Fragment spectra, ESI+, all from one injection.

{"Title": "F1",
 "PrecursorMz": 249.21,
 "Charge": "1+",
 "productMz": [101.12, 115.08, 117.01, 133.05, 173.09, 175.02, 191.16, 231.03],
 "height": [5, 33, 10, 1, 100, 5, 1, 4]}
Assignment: Best ion formula, uncertain: C13H29O4+. The call may need more than this one scan. Retention 42.8 min. CE 35.

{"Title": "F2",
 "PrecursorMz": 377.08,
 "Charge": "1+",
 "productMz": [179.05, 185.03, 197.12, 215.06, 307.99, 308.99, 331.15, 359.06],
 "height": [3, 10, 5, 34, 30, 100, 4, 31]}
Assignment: Best ion formula, uncertain: C16H18NaO9+. The call may need more than this one scan. Retention 24.2 min. CE 35.

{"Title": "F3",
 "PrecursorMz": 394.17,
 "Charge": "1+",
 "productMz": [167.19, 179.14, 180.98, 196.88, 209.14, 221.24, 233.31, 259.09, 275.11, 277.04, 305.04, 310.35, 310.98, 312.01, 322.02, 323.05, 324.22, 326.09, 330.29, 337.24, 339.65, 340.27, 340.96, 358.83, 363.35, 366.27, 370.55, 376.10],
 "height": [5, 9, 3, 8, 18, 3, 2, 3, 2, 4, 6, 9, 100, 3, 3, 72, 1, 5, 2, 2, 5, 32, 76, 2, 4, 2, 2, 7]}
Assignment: Best ion formula, uncertain: C16H28NO10+. The call may need more than this one scan. Retention 15.7 min. CE 35.

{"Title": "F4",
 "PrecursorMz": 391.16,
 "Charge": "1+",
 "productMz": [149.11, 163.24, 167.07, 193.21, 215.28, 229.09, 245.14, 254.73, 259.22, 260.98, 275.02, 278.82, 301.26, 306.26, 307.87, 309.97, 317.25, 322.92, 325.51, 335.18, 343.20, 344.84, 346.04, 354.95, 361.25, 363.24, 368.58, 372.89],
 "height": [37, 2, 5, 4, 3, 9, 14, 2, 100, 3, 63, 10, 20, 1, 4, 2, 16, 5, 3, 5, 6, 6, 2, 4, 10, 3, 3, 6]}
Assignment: Best ion formula, uncertain: C15H28NaO10+. The call may need more than this one scan. Retention 21.5 min. CE 35.

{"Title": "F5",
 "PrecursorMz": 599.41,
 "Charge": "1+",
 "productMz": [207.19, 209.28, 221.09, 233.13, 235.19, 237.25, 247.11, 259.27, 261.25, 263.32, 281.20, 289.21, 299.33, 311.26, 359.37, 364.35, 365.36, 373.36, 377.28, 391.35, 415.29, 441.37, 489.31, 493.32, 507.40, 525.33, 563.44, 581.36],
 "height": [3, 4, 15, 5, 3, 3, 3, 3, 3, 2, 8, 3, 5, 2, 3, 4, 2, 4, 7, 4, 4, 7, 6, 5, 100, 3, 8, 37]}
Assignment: Best ion formula, uncertain: C40H55O4+. The call may need more than this one scan. Retention 42.4 min. CE 35.

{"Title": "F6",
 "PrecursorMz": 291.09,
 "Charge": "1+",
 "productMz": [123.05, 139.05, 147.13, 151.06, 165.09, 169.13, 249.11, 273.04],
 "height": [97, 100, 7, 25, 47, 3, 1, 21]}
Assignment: Best ion formula, uncertain: C15H15O6+. The call may need more than this one scan. Retention 24.1 min. CE 35.

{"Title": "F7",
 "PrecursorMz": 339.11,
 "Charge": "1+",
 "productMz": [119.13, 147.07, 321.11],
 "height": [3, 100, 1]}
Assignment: Best ion formula, uncertain: C16H19O8+. The call may need more than this one scan. Retention 27.1 min. CE 35.

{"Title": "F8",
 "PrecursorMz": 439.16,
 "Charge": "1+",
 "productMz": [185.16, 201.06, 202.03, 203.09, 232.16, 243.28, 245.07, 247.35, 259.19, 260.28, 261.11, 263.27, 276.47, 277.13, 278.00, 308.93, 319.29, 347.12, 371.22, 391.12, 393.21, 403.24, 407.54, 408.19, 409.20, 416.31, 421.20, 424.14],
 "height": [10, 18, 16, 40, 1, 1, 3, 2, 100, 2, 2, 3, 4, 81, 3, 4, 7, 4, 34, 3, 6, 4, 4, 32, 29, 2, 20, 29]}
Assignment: Best ion formula, uncertain: C21H27O10+. The call may need more than this one scan. Retention 23.4 min. CE 35.

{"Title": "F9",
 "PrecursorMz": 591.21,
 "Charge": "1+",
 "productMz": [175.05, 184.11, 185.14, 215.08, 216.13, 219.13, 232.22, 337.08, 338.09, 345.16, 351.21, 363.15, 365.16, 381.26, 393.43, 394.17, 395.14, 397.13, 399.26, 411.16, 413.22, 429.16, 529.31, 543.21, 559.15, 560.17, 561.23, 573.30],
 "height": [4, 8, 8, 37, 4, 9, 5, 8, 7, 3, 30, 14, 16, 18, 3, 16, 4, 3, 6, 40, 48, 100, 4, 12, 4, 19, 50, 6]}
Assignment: Best ion formula, uncertain: C27H36NaO13+. The call may need more than this one scan. Confidence 0.62. Retention 29.7 min. CE 35.
Candidates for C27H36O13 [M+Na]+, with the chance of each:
  0.10 COc1cc(C(=O)C(CO)Oc2c(OC)cc(CCCO)cc2OC)ccc1OC1OC(CO)C(O)C(O)C1O (in silico)
  0.90 not listed

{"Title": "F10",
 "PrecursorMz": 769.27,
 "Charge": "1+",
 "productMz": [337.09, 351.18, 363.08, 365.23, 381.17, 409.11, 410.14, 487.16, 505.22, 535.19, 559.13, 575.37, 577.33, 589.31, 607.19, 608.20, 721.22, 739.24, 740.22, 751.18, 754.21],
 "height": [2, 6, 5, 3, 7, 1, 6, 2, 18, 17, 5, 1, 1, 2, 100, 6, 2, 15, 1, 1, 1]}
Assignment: Best ion formula, uncertain: C37H46NaO16+. The call may need more than this one scan. Confidence 0.67. Retention 35.5 min. CE 35.

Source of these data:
Study organism: Hevea brasiliensis
Instrument: LTQ-FT (Thermo Fisher Scientific)
Sample: organism: Hevea brasiliensis; isolate: KDRI2022_MSR1_SSP002; tissue: leaf
Title: Hevea brasiliensis leaf metabolite analysis
